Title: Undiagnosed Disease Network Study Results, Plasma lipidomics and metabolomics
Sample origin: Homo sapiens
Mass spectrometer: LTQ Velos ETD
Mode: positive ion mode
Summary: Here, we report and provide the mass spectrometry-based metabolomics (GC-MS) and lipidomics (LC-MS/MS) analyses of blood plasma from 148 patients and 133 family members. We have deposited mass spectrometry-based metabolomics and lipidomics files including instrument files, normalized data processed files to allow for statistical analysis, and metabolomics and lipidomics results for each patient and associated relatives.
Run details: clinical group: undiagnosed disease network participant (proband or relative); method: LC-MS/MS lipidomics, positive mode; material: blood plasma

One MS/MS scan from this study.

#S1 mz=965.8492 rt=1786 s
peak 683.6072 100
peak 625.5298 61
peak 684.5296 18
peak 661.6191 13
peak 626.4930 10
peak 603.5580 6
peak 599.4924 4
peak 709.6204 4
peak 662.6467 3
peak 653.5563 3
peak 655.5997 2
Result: Ion formula C61H114NaO6+; adduct and structure open. A better scan would help confirm this. Some main peaks are unassigned, so the spectrum may be mixed.
